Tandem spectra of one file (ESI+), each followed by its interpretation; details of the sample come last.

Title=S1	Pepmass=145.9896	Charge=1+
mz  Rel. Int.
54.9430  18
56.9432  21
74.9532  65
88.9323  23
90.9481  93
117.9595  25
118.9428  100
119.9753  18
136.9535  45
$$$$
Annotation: Reads as inorganic or metal-containing ion. tR 27.8 min. Energy setting: 30.

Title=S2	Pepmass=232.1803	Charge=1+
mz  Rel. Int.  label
55.0509  2
91.9652  2
109.9702  2
174.1269  8
186.0903  2
189.1401  18  C12H17N2+
213.9226  4
232.1814  100  precursor
$$$$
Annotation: Ion formula probably C14H22N3+. This scan alone may not settle the call. tR 27.8 min. Energy setting: 30.

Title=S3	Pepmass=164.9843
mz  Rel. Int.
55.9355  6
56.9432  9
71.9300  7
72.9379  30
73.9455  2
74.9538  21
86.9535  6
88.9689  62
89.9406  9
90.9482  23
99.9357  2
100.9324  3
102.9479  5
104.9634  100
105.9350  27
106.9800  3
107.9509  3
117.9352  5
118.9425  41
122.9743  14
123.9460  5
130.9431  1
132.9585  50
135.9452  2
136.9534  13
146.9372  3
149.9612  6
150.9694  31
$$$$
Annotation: Reads as inorganic or metal-containing ion. tR 27.8 min. Energy setting: 30.

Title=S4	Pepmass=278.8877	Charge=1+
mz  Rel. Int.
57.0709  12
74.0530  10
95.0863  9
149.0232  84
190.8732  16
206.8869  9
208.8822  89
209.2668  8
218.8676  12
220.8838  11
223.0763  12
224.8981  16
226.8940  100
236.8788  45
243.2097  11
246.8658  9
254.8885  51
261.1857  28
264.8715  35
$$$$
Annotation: Reads as inorganic or metal-containing ion. tR 27.9 min. Energy setting: 30.

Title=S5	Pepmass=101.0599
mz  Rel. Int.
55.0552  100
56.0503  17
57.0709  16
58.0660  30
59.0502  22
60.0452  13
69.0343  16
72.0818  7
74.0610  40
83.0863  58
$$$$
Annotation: Ion C5H9O2+, likely [M+H]+ of C5H8O2; structure open. tR 27.9 min. Energy setting: 30.

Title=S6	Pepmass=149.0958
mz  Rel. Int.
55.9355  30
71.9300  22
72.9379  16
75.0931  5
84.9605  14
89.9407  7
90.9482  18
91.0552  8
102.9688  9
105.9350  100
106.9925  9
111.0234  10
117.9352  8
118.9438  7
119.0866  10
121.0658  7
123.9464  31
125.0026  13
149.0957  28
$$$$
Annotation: Ion formula probably C10H13O+. Some main peaks are unassigned, so the spectrum may be mixed. tR 27.9 min. Energy setting: 30.

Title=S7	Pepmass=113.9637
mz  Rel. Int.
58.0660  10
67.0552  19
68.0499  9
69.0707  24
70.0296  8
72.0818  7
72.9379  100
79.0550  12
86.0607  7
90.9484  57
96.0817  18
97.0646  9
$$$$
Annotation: Reads as iron adduct ion (FeC2H4NO+). The spectrum may be mixed. tR 28.1 min. Energy setting: 30.

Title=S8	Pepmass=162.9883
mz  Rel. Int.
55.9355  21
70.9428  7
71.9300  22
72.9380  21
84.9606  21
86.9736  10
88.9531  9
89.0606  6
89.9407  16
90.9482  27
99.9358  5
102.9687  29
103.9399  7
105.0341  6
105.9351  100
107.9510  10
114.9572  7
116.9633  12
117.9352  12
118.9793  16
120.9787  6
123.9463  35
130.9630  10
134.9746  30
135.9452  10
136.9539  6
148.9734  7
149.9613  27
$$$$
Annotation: Reads as inorganic or metal-containing ion. tR 28.1 min. Energy setting: 30.

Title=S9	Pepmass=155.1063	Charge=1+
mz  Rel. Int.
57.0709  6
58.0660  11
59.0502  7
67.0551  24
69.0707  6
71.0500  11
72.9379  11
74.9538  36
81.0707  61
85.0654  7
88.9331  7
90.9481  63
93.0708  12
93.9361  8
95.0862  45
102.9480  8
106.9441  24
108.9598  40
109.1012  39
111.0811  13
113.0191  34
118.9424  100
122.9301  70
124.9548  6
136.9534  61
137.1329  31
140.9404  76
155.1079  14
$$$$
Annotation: Ion C9H15O2+, likely [M+H]+ of C9H14O2; structure open. Some main peaks are unassigned, so the spectrum may be mixed. tR 28.2 min. Energy setting: 30.

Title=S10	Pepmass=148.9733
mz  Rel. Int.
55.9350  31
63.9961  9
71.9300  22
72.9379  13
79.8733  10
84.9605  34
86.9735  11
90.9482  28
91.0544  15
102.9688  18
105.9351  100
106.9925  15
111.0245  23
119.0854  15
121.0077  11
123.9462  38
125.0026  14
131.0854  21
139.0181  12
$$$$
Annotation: Reads as inorganic or metal-containing ion. tR 28.4 min. Energy setting: 30.

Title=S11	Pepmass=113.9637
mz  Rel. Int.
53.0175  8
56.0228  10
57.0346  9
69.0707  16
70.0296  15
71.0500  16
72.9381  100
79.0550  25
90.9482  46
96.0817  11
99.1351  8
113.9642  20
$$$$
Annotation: Reads as iron adduct ion (FeC2H4NO+). The spectrum may be mixed. tR 28.5 min. Energy setting: 30.

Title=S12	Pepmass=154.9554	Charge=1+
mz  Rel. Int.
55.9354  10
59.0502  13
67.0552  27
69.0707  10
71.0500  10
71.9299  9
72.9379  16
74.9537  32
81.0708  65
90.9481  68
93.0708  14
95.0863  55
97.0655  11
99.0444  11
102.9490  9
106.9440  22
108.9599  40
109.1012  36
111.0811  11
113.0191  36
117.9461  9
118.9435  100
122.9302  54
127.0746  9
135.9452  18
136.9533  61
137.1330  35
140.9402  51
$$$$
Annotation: Neutral losses: CH4O to 122.9302. tR 28.5 min. Energy setting: 30.

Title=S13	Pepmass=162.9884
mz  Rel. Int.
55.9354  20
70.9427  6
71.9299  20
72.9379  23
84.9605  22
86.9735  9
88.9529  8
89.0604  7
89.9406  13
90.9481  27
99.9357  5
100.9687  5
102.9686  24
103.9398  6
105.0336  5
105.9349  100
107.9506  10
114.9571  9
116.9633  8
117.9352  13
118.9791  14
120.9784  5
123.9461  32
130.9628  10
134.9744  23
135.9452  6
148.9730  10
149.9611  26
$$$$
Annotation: Reads as inorganic or metal-containing ion. tR 28.6 min. Energy setting: 30.

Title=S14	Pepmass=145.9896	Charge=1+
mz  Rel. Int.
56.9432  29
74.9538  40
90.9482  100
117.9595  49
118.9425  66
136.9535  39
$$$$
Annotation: Reads as inorganic or metal-containing ion. tR 28.6 min. Energy setting: 30.

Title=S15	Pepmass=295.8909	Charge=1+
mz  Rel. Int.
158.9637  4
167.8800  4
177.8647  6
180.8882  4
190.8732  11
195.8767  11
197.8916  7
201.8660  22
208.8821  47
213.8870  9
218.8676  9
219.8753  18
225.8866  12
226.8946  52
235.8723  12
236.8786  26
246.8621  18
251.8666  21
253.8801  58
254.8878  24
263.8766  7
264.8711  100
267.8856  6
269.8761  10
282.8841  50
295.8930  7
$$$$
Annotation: Reads as inorganic or metal-containing ion. tR 28.6 min. Energy setting: 30.

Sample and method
Species: Homo sapiens
MS platform: Agilent 6545 QTOF
Sample metadata: strain: MDA-MB-231; extract: 80% methanol; genotype: control (empty vector); material: breast cancer cells; chromatography: Reversed phase; Agilent InfityLab Poroshell 120 SB-C18 (100 x 2.1mm, 2.7um)
Title: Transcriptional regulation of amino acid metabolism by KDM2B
